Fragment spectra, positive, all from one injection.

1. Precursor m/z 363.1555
strong (>30%): 105.0701 [C8H9+] 303.1341 [C16H19N2O4+ (C2H4O2 lost)] 319.2020 331.1293 [C17H19N2O5+ (CH4O lost)] 363.1576 [precursor]
medium (5-30%): 95.0857 [C7H11+] 109.1013 [C8H13+] 118.0500 [C4H8NO3+] 119.0857 [C9H11+] 145.1012 [C11H13+] 149.0234 [C8H5O3+] 169.1014 [C13H13+ (C5H10N2O6 lost)] 229.1586 [C16H21O+ (C2H2N2O5 lost)] 245.1535 [C16H21O2+ (C2H2N2O4 lost)] 257.0927 [C14H13N2O3+ (C4H10O3 lost)] 317.1508 [C17H21N2O4+ (CH2O2 lost)] 328.1114 345.1083 345.1468 345.2177
weak (<5%): 102.0551 [C4H8NO2+] 121.0653 [C8H9O+] 131.0860 [C10H11+] 135.0813 [C9H11O+] 159.1168 211.1478 [C16H19+ (C2H4N2O6 lost)] 229.1001 246.1858 271.1079 [C15H15N2O3+ (C3H8O3 lost)] 282.1082 300.1153 310.1013 313.1193 [C17H17N2O4+ (CH6O2 lost)] 317.1112 319.1679 346.1322
What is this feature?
Likely formula C18H22N2O6 ([M+H]+, ion C18H23N2O6+). This scan alone may not settle the call. Observed at 3.2 min.

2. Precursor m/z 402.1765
strong (>30%): 89.0599 [C4H9O2+] 133.0862 [C6H13O3+] 239.1491 [C10H23O6+ (C8H5NO3 lost)] 275.0919 [C15H15O5+ (C3H13NO4 lost)] 303.0867 [C16H15O6+ (C2H13NO3 lost)] 303.1231 [C17H19O5+ (CH9NO4 lost)] 321.0973 [C16H17O7+ (C2H11NO2 lost)] 321.1337 [C17H21O6+ (CH7NO3 lost)] 331.1183 [C18H19O6+ (H9NO3 lost)] 339.1082 [C16H19O8+ (C2H9NO lost)] 349.0919 349.1290 [C18H21O7+ (2 H2O + NH3 lost)] 367.1025 367.1404 [C18H23O8+ (H2O + NH3 lost)] 385.1064 385.1591
medium (5-30%): 201.0914 [C13H13O2+] 213.0916 [C14H13O2+ (C4H15NO7 lost)] 215.1070 [C14H15O2+ (C4H13NO7 lost)] 217.0861 [C13H13O3+ (C5H15NO6 lost)] 229.0864 231.1021 243.1021 [C15H15O3+ (C3H13NO6 lost)] 247.0971 257.0814 [C15H13O4+ (C3H15NO5 lost)] 257.1177 [C16H17O3+ (C2H11NO6 lost)] 259.0965 [C15H15O4+ (C3H13NO5 lost)] 261.0764 261.1112 275.1275 [C16H19O4+ (C2H9NO5 lost)] 285.1126 [C17H17O4+ (CH11NO5 lost)] 289.1075 [C16H17O5+ (C2H11NO4 lost)] 293.1025 [C15H17O6+ (C3H11NO3 lost)] 307.1180 [C16H19O6+ (C2H9NO3 lost)] 331.0810 339.1449 [C17H23O7+ (CH5NO2 lost)]
What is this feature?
Likely formula C18H24O9 ([M+NH4]+, ion C18H28NO9+). Observed at 3.0 min.

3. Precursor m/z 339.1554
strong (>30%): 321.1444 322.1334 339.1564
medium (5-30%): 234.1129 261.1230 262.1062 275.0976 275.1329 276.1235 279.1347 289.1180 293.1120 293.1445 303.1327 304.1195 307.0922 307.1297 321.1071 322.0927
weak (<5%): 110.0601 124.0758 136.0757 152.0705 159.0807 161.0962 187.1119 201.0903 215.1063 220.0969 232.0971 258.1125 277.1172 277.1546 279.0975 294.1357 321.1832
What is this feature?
The ion is C16H23N2O6+. Observed at 3.0 min.

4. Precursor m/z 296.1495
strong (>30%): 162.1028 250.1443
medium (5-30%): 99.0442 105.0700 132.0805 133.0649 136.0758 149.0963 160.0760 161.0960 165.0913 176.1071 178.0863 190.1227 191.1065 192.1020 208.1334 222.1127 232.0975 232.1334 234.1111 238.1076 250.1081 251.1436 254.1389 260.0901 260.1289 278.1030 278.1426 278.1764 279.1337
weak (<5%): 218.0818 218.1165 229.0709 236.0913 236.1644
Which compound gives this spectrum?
Mass differences fit CH2O2 to 250.1443. Fragments with one fitting formula: 165.0913 C10H13O2+, 162.1028 C9H12N3+, 161.0960 C11H13O+, 149.0963 C10H13O+, 136.0758 C8H10NO+, 132.0805 C9H10N+, 105.0700 C8H9+, 99.0442 C5H7O2+. Observed at 3.1 min.

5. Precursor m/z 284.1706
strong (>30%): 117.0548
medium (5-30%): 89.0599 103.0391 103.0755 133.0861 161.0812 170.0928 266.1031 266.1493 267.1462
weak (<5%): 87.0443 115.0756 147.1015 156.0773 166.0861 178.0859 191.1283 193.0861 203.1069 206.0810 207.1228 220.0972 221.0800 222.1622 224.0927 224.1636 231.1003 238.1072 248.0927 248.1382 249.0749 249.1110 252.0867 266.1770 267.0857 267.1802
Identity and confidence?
Ranked ion formulas (unconfirmed): C11H26NO7+ (49% of fragment height). If right, neutral C11H22O7, [M+NH4]+. Assuming C11H26NO7+: peaks explained: 133.0861 C6H13O3+, 117.0548 C5H9O3+, 103.0755 C5H11O2+, 103.0391 C4H7O3+, 89.0599 C4H9O2+. Observed at 3.3 min.

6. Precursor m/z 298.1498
strong (>30%): 117.0547 [C5H9O3+ (C6H15NO5 lost)]
medium (5-30%): 103.0391 [C4H7O3+ (C7H17NO5 lost)] 103.0755 [C5H11O2+ (C6H13NO6 lost)] 161.0810 [C7H13O4+ (C4H11NO4 lost)] 223.1179 [C9H19O6+ (C2H5NO2 lost)]
weak (<5%): 87.0442 147.0653 177.0759 179.0917 221.1018 235.1176 [C10H19O6+ (CH5NO2 lost)] 280.1186 281.1238 [C11H21O8+ (NH3 lost)]
What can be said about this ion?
[M+NH4]+ of C11H20O8; best candidate, uncertain: COC(=O)COCCOCCOCCOCC(=O)O. Likely class: Carboxylic acids and derivatives. Observed at 3.4 min.
Chance of each structure for C11H20O8 [M+NH4]+: COC(=O)COCCOCCOCCOCC(=O)O 0.57; not listed 0.43

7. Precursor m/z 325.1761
strong (>30%): 325.1764 [precursor]
medium (5-30%): 251.1395 [C13H19N2O3+ (C3H6O2 lost)] 266.1629 [C14H22N2O3+•] 307.1281 308.1133 310.1526 [C15H22N2O5+•]
weak (<5%): 124.0758 [C7H10NO+] 133.1012 [C10H13+ (C6H12N2O5 lost)] 138.0915 [C8H12NO+ (C8H13NO4 lost)] 142.0977 173.0966 [C12H13O+ (C4H12N2O4 lost)] 176.1068 [C11H14NO+ (C5H11NO4 lost)] 179.1188 [C10H15N2O+ (C6H10O4 lost)] 191.1057 201.0905 [C13H13O2+ (C3H12N2O3 lost)] 210.1599 220.0975 [C12H14NO3+ (C4H11NO2 lost)] 234.1125 [C13H16NO3+ (C3H9NO2 lost)] 243.1004 247.1062 248.0921 [C13H14NO4+ (C3H11NO lost)] 261.1188 262.1075 [C14H16NO4+ (C2H9NO lost)] 263.1753 [C15H23N2O2+ (CH2O3 lost)] 264.1235 [C14H18NO4+ (C2H7NO lost)] 265.1174 275.1028 279.1331 280.1180 [C14H18NO5+ (C2H7N lost)] 289.1151 289.1520 290.1033 293.1131 293.1496 [C15H21N2O4+ (CH4O lost)] 307.1671 308.1513
What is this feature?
Tentative composition C16H25N2O5+. Observed at 3.4 min.

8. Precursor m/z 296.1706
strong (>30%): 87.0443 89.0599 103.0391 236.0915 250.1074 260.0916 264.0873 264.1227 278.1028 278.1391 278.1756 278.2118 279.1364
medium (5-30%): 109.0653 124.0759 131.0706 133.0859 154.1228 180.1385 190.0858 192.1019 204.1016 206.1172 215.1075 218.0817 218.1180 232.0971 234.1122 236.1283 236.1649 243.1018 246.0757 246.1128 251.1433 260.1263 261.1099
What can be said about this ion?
Tentative composition C12H26NO7+. Observed at 3.6 min.

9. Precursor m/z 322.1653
strong (>30%): 322.1652 [precursor]
medium (5-30%): 304.1552 [C17H22NO4+ (H2O lost)]
weak (<5%): 83.0493 [C5H7O+] 94.0652 [C6H8N+] 95.0492 [C6H7O+] 110.0604 [C6H8NO+] 111.0442 [C6H7O2+] 124.0759 [C7H10NO+ (C10H14O4 lost)] 125.0597 [C7H9O2+ (C10H15NO3 lost)] 133.1014 [C10H13+ (C7H11NO5 lost)] 149.0962 [C10H13O+ (C7H11NO4 lost)] 162.0915 [C10H12NO+ (C7H12O4 lost)] 163.0756 [C10H11O2+ (C7H13NO3 lost)] 167.0703 [C9H11O3+ (C8H13NO2 lost)] 171.0651 [C8H11O4+ (C9H13NO lost)] 209.0804 [C11H13O4+ (C6H11NO lost)] 230.1543 [C15H20NO+ (C2H4O4 lost)] 241.1073 [C12H17O5+ (C5H7N lost)] 244.0959 255.0860 258.1133 [C15H16NO3+ (C2H8O2 lost)] 258.1489 [C16H20NO2+ (CH2O2 + H2O lost)] 260.1277 [C15H18NO3+ (C2H6O2 lost)] 262.1085 [C14H16NO4+ (C3H8O lost)] 269.1020 276.1237 [C15H18NO4+ (C2H6O lost)] 276.1601 [C16H22NO3+ (CH2O2 lost)] 277.1189 286.1091 286.1446 [C17H20NO3+ (2 H2O lost)] 290.1008 304.0817 304.1197 304.1910 305.1139 305.1491
What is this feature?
Tentative composition C17H24NO5+. Observed at 3.2 min.

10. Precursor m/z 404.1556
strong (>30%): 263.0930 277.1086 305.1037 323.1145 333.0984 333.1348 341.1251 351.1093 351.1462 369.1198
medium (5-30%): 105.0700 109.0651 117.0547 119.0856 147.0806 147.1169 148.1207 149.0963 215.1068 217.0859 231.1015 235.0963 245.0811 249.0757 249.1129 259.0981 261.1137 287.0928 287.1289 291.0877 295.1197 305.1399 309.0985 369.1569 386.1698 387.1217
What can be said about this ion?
Likely formula C17H22O10 ([M+NH4]+, ion C17H26NO10+). Observed at 3.2 min.

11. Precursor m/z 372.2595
strong (>30%): 89.0598 [C4H9O2+] 133.0861 [C6H13O3+] 327.2016 [C14H31O8+ (C2H7N lost)] 337.1292
medium (5-30%): 101.0600 [C5H9O2+] 103.0391 [C4H7O3+] 177.1125 [C8H17O4+ (C8H21NO4 lost)] 195.1229 [C8H19O5+ (C8H19NO3 lost)] 201.0913 203.1064 [C13H15O2+ (C3H23NO6 lost)] 213.0915 217.0863 227.1073 231.1018 239.1493 [C10H23O6+ (C6H15NO2 lost)] 245.0814 245.1175 255.1022 259.0971 263.0913 273.0766 273.1125 277.1079 283.1750 [C12H27O7+ (C4H11NO lost)] 291.0870 291.1231 301.1076 309.0973 309.1342 319.0816 319.1183 319.1547 337.0919 354.1205 355.1028 355.1401
Identity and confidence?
Likely formula C16H34O8 ([M+NH4]+, ion C16H38NO8+). This scan alone may not settle the call. Observed at 3.2 min.

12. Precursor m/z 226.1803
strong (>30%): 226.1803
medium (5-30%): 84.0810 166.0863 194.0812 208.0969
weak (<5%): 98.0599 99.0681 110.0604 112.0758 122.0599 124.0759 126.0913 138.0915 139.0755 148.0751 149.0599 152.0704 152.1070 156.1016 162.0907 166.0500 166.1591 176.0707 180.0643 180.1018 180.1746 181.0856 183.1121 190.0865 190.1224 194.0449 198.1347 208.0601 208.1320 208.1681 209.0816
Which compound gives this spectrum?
Tentative composition C13H24NO2+. Another ion of the same compound would help confirm this. Observed at 3.2 min.

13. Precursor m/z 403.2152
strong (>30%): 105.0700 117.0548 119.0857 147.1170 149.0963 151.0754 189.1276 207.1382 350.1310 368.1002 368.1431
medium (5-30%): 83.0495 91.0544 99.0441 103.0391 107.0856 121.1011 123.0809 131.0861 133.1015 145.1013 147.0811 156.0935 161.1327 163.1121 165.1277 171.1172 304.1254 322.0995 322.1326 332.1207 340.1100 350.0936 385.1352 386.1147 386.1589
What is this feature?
Fragments with one fitting formula: 171.1172 C13H15+, 165.1277 C11H17O+, 163.1121 C11H15O+, 161.1327 C12H17+, 149.0963 C10H13O+, 147.1170 C11H15+, 145.1013 C11H13+, 133.1015 C10H13+, 131.0861 C10H11+, 123.0809 C8H11O+, 121.1011 C9H13+, 119.0857 C9H11+, 117.0548 C5H9O3+, 107.0856 C8H11+, 105.0700 C8H9+, 103.0391 C4H7O3+, 99.0441 C5H7O2+, 91.0544 C7H7+, 83.0495 C5H7O+. Often a marker: 91.0544 (benzyl or tropylium); isomers are possible. Observed at 3.3 min.

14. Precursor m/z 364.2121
strong (>30%): 364.2125 [precursor]
medium (5-30%): 332.1865 [C19H26NO4+ (CH4O lost)]
weak (<5%): 93.0699 [C7H9+] 95.0492 [C6H7O+] 95.0855 [C7H11+] 105.0701 [C8H9+] 109.0648 [C7H9O+] 111.0440 [C6H7O2+] 119.0854 [C9H11+] 124.1123 [C8H14N+] 125.0599 [C7H9O2+] 135.0802 [C9H11O+] 141.0545 [C7H9O3+] 149.0597 [C9H9O2+] 153.0550 [C8H9O3+] 163.0750 [C10H11O2+] 167.0707 [C9H11O3+ (C11H19NO2 lost)] 179.0701 [C10H11O3+ (C10H19NO2 lost)] 181.0861 [C10H13O3+ (C10H17NO2 lost)] 191.0698 [C11H11O3+ (C9H19NO2 lost)] 205.0856 [C12H13O3+ (C8H17NO2 lost)] 237.1117 [C13H17O4+ (C7H13NO lost)] 251.0914 [C13H15O5+ (C7H15N lost)] 265.1079 [C14H17O5+ (C6H13N lost)] 283.1179 293.1016 301.1237 311.1120 314.1743 318.1366 320.2048 329.1214 346.1279 346.1664 347.1207 347.1635
What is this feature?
Likely formula C20H29NO5 ([M+H]+, ion C20H30NO5+). Observed at 3.4 min.

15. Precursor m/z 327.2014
strong (>30%): 89.0599 [C4H9O2+] 133.0861 [C6H13O3+ (C8H18O5 lost)]
medium (5-30%): 177.1127 [C8H17O4+ (C6H14O4 lost)] 292.1201 309.1449 310.1279 327.2017 [precursor]
weak (<5%): 87.0442 119.0856 124.0759 145.1016 161.0970 163.0756 175.0754 189.0900 191.1061 203.1066 217.0858 218.1178 219.0996 222.1131 245.1182 246.1122 250.1080 263.0948 263.1348 264.1229 274.1070 282.1358 283.1742 291.0916 291.1285 292.0847 295.1302 309.1081 310.0948
Best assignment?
[M+H]+ of C14H30O8; a weak lead is heptaethylene glycol, OCCOCCOCCOCCOCCOCCOCCO or something close to it. Observed at 3.1 min.
Chance of each structure for C14H30O8 [M+H]+: heptaethylene glycol, OCCOCCOCCOCCOCCOCCOCCO 0.14; not listed 0.86

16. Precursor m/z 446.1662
strong (>30%): 273.1122 [C16H17O4+ (C3H11NO7 lost)] 287.0920 [C16H15O5+ (C3H13NO6 lost)] 301.1072 [C17H17O5+ (C2H11NO6 lost)] 305.1024 [C16H17O6+ (C3H11NO5 lost)] 319.1177 [C17H19O6+ (C2H9NO5 lost)] 329.1390 333.0969 [C17H17O7+ (C2H11NO4 lost)] 347.1128 [C18H19O7+ (CH9NO4 lost)] 347.1500 351.1076 [C17H19O8+ (C2H9NO3 lost)] 365.1231 [C18H21O8+ (CH7NO3 lost)] 375.1069 [C19H19O8+ (H9NO3 lost)] 375.1448 383.1345 [C18H23O9+ (CH5NO2 lost)] 393.1182 [C19H21O9+ (2 H2O + NH3 lost)] 393.1564 411.1268
medium (5-30%): 89.0600 [C4H9O2+] 215.1069 [C14H15O2+] 217.0865 [C13H13O3+] 231.1014 [C14H15O3+] 243.1021 [C15H15O3+] 245.1170 [C15H17O3+] 247.0962 [C14H15O4+ (C5H13NO7 lost)] 259.0972 277.1072 [C15H17O5+ (C4H11NO6 lost)] 301.1438 [C18H21O4+ (CH7NO7 lost)] 315.0864 [C17H15O6+ (C2H13NO5 lost)] 319.0817 [C16H15O7+ (C3H13NO4 lost)] 323.1127 [C16H19O7+ (C3H9NO4 lost)] 329.1017 [C18H17O6+ (CH11NO5 lost)] 337.1288 [C17H21O7+ (C2H7NO4 lost)] 357.1335 365.0855 379.0999 429.1389 [C19H25O11+ (NH3 lost)]
Which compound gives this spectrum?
Likely formula C19H24O11 ([M+NH4]+, ion C19H28NO11+). Observed at 3.4 min.

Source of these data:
Source given for the study: Ocean Environmental Samples
Instrument: Q Exactive
Study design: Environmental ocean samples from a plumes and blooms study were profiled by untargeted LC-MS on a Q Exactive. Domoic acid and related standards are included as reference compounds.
Sample: method: Q Exactive LC-MS
Dataset: 220420 PlumesBlooms EnvMetabOrbi
Keywords: Ocean
MassIVE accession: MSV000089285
